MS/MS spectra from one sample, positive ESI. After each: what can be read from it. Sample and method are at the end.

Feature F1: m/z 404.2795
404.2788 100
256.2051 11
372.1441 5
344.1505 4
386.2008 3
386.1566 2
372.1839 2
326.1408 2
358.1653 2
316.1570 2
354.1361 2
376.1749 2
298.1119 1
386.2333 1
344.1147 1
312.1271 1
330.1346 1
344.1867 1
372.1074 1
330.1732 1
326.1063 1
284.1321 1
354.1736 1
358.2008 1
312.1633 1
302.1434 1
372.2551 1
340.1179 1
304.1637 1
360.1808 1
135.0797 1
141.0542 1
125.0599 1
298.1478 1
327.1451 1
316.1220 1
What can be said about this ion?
Best ion formula, uncertain: C24H38NO4+. This ion alone may not settle the call. It comes off at 6.1 min.

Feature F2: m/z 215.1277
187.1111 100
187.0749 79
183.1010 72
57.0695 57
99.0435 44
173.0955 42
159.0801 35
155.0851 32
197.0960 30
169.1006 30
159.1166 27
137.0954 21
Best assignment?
Best ion formula, uncertain: C11H19O4+. It comes off at 6.0 min.

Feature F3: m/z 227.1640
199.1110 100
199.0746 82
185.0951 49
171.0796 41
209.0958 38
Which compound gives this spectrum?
Best ion formula, uncertain: C13H23O3+. A better scan would help confirm this. It comes off at 6.3 min.

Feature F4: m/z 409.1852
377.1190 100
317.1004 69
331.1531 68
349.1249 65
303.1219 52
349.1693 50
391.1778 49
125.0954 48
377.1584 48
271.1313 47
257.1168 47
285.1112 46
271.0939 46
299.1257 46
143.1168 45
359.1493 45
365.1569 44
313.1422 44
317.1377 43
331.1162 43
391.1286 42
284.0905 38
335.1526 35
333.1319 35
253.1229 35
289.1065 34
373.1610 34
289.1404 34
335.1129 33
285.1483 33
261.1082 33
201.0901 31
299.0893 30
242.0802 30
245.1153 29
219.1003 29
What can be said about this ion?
Likely formula C21H28O8 ([M+H]+, ion C21H29O8+). It comes off at 6.2 min.

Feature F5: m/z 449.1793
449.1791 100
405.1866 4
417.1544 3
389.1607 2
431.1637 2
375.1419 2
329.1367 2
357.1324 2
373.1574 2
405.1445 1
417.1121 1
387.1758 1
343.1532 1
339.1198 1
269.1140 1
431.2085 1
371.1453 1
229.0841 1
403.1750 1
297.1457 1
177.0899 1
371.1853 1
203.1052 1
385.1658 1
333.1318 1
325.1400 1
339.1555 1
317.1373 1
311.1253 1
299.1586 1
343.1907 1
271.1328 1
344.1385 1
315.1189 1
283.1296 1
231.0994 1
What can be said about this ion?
Best ion formula, uncertain: C23H29O9+. A better scan would help confirm this. It comes off at 6.4 min.

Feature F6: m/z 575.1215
575.1192 100 C21H28NaO17+ (precursor)
301.0519 49 C10H14NaO9+
427.0830 47 C16H20NaO12+
297.0571 25 C11H14NaO8+
431.0781 21 C15H20NaO13+
428.0870 9
302.0550 5
432.0819 4
515.0993 4 C19H24NaO15+ loss of C2H4O2
445.0945 4 C16H22NaO13+
283.0417 3 C10H12NaO8+
298.0609 3
313.0508 2
171.0260 2
558.3785 2
Identity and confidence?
Likely formula C21H28O17 ([M+Na]+, ion C21H28NaO17+). It comes off at 6.0 min.

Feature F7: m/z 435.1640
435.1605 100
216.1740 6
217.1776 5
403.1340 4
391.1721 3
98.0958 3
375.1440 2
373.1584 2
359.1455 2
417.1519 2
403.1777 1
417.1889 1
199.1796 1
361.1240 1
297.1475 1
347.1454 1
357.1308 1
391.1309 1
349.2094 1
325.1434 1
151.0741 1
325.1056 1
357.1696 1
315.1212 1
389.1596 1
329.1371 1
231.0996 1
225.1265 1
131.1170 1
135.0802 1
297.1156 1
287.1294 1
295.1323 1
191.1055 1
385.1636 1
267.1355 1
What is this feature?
Neutral losses: H2O to 417.1519, CO2 to 391.1721. Fragments with one fitting formula: 135.0802 C9H11O+, 131.1170 C6H15N2O+, 98.0958 C6H12N+. It comes off at 5.9 min.

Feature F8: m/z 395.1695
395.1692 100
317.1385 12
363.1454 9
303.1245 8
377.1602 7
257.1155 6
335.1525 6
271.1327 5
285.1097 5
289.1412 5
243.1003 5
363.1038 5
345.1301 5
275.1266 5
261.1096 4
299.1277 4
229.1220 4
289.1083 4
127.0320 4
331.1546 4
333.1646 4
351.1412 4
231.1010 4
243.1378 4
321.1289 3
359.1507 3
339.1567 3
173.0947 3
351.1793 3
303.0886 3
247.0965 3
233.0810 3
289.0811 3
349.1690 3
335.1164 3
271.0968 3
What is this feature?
The ion is C20H27O8+. A better scan would help confirm this. It comes off at 6.1 min.

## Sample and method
Source given for the study: environmental samples
Acquired on: LTQ Orbitrap Elite
Preparation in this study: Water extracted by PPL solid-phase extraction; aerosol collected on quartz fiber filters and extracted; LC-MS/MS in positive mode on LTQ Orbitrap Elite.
Extract: PPL solid-phase extraction
Method: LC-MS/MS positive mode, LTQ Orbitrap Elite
Material: seawater or river water
Latitude and longitude as deposited: 32.87 N, 117.26 W
Setting: pier ocean water
Study: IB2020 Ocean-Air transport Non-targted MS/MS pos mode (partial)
